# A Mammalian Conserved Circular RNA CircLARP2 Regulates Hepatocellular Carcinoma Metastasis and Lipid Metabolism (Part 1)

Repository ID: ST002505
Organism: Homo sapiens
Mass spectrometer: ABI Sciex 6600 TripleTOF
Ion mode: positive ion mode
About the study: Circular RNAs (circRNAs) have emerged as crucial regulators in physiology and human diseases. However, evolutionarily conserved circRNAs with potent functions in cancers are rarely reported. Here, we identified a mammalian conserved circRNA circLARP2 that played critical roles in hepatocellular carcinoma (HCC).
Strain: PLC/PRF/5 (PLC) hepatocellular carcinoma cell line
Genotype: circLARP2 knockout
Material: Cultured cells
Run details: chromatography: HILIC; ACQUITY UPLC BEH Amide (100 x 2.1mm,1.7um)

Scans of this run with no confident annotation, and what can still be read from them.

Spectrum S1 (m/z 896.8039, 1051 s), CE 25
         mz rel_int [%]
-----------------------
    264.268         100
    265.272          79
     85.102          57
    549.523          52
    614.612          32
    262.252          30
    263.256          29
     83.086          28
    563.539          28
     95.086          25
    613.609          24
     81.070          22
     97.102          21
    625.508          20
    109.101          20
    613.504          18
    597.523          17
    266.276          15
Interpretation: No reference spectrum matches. No formula scored well. By mass alone: 109.101 C8H13+, 97.102 C7H13+, 95.086 C7H11+, 85.102 C6H13+, 83.086 C6H11+, 81.070 C6H9+.

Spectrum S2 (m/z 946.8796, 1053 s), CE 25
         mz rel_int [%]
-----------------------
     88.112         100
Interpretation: Tentative composition C60H116NO6+. This scan alone may not settle the call. Confidence 0.82.

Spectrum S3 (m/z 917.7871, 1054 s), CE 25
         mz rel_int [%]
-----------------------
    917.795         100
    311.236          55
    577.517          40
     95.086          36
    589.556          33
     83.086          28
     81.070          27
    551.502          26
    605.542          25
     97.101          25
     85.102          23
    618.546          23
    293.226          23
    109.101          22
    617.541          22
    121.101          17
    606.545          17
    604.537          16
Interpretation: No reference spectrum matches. No formula scored well. By mass alone: 121.101 C9H13+, 109.101 C8H13+, 97.101 C7H13+, 95.086 C7H11+, 85.102 C6H13+, 83.086 C6H11+, 81.070 C6H9+.

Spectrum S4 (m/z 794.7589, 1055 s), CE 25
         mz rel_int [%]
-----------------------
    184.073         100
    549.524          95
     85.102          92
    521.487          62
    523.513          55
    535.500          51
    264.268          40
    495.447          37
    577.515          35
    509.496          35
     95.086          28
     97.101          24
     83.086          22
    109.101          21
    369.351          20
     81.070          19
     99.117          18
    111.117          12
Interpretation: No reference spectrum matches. No formula scored well. By mass alone: 111.117 C8H15+, 109.101 C8H13+, 99.117 C7H15+, 97.101 C7H13+, 95.086 C7H11+, 85.102 C6H13+, 83.086 C6H11+, 81.070 C6H9+.

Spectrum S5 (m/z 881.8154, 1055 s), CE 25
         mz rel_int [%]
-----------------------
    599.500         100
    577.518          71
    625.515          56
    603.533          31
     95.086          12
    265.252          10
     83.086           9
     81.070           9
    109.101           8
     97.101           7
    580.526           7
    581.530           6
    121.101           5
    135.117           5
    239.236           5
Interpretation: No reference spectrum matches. No formula scored well. By mass alone: 135.117 C10H15+, 121.101 C9H13+, 109.101 C8H13+, 97.101 C7H13+, 95.086 C7H11+, 83.086 C6H11+, 81.070 C6H9+. The spectrum may be mixed.

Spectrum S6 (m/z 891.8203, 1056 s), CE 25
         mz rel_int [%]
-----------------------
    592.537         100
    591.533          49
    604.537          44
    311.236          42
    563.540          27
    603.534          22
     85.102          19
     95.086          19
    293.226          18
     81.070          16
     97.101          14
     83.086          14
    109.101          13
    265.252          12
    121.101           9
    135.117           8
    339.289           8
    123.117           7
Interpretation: Composition C56H108NO6+; not identified further. What was isolated is the M+1 isotope of that ion. Confidence 0.93.

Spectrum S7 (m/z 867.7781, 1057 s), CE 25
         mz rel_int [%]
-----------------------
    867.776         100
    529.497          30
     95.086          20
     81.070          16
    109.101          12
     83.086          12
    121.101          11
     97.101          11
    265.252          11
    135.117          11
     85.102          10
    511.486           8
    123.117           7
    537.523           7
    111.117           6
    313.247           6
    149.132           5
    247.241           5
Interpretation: Assigned ions: 529.497 C36H65O2+, 109.101 C8H13+, 95.086 C7H11+, 81.070 C6H9+. Tentative composition C57H103O5+. Confidence 0.67.

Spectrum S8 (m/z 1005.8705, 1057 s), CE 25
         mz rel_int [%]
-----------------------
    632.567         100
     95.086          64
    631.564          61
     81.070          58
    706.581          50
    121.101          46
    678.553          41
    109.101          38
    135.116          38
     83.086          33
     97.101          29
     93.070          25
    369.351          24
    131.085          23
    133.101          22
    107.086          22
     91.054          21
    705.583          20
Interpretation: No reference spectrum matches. No formula scored well. By mass alone: 135.116 C10H15+, 121.101 C9H13+, 109.101 C8H13+, 97.101 C7H13+, 95.086 C7H11+, 93.070 C7H9+, 83.086 C6H11+, 81.070 C6H9+.

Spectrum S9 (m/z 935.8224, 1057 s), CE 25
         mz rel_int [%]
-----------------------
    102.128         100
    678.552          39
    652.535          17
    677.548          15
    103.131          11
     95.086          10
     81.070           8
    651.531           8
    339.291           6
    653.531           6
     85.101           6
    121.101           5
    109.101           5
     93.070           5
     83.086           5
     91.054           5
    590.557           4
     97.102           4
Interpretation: Composition C61H108NO5+; not identified further. What was isolated is the M+1 isotope of that ion. Confidence 0.95. The spectrum may be mixed.

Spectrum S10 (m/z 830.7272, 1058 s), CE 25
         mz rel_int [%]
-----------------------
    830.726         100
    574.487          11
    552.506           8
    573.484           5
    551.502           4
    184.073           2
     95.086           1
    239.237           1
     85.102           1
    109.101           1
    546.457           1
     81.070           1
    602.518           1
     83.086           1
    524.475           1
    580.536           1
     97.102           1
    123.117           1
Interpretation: Composition C51H98NaO6+; not identified further. What was isolated is the M+1 isotope of that ion.

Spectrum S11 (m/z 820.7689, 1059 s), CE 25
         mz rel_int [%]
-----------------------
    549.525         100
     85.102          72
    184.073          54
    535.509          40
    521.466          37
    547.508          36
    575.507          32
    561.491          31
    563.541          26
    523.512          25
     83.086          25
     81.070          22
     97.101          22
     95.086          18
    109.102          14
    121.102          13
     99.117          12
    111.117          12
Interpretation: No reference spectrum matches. No formula scored well. By mass alone: 121.102 C9H13+, 109.102 C8H13+, 99.117 C7H15+, 97.101 C7H13+, 95.086 C7H11+, 85.102 C6H13+, 83.086 C6H11+, 81.070 C6H9+.

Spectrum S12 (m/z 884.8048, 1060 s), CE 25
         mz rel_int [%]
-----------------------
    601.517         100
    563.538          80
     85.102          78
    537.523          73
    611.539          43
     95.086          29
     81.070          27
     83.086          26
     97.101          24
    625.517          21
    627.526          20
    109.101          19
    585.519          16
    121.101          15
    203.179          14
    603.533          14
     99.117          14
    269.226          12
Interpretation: Assigned ions: 563.538 C37H71O3+, 85.102 C6H13+. Composition C57H106NO5+; not identified further. Likely class: Glycerolipids. Confidence 0.98.

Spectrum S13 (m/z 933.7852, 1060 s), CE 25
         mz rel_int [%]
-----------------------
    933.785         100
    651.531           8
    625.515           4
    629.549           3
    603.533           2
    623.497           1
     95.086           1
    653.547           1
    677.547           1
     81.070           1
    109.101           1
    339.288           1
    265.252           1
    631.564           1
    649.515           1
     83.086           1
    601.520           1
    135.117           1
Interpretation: Peaks explained: 677.547 C43H74NaO4+, 653.547 C41H74NaO4+, 651.531 C41H72NaO4+, 625.515 C39H70NaO4+, 95.086 C7H11+, 81.070 C6H9+. C59H106NaO6+; most likely C59H106O6 as [M+Na]+. No structure assigned. Confidence 0.75.

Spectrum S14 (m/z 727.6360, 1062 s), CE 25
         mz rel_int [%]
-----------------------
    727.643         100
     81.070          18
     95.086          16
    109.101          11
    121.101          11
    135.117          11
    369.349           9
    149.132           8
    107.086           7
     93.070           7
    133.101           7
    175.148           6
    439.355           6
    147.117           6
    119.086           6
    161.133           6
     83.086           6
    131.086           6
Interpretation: Tentative composition C51H83O2+. This ion alone may not settle the call. Confidence 0.81.

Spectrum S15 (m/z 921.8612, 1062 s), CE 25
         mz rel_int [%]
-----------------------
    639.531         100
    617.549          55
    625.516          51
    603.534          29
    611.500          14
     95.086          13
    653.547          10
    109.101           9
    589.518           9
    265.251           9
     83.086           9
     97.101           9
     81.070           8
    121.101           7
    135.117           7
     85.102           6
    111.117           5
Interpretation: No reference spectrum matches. No formula scored well. By mass alone: 135.117 C10H15+, 121.101 C9H13+, 109.101 C8H13+, 97.101 C7H13+, 95.086 C7H11+, 85.102 C6H13+, 83.086 C6H11+, 81.070 C6H9+. The spectrum may be mixed.
